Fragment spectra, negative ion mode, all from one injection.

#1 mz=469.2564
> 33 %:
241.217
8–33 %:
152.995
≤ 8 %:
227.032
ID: Likely the lipid LPG 15:0 (C21H43O9P, [M-H]-). (p = 0.80).
Assigned peaks: 227.032 = C6H12O7P-; 241.217 = C15H29O2-

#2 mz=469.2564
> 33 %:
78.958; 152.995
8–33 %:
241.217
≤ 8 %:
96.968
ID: Ion formula C21H42O9P-; adduct and structure open.

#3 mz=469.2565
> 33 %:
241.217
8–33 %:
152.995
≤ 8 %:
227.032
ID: Likely the lipid LPG 15:0 (C21H43O9P, [M-H]-). (p = 0.80).
Assigned peaks: 241.217 = C15H29O2-

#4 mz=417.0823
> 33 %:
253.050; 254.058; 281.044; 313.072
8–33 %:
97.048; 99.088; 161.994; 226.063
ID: [M-H]- of C20H18O10; best candidate, uncertain: COC(=O)c1c(C)cc(O)c(C=O)c1Oc1c(O)c(C)c2c(c1O)C(=O)OC2OC. (p = 0.53).
Chance of each structure for C20H18O10 [M-H]-: 53% COC(=O)c1c(C)cc(O)c(C=O)c1Oc1c(O)c(C)c2c(c1O)C(=O)OC2OC; 47% something else
Assigned peaks: 226.063 = C14H10O3-•; 253.050 = C15H9O4-; 254.058 = C15H10O4-•; 313.072 = C17H13O6-

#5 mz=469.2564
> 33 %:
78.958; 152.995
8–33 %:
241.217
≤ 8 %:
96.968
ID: Ion formula C21H42O9P-; adduct and structure open.

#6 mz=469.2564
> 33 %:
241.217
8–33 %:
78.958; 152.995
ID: Likely the lipid LPG 15:0 (C21H43O9P, [M-H]-). (p = 0.79).
Assigned peaks: 241.217 = C15H29O2-

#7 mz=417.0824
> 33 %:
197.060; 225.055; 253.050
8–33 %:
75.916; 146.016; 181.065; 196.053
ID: Ion formula C20H17O10-; adduct and structure open. This scan alone may not settle the call. (p = 0.98).
Assigned peaks: 181.065 = C13H9O-; 196.053 = C13H8O2-•; 197.060 = C13H9O2-; 225.055 = C14H9O3-; 253.050 = C15H9O4-

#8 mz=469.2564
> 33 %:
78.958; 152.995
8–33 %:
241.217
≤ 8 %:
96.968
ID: Ion formula C21H42O9P-; adduct and structure open.
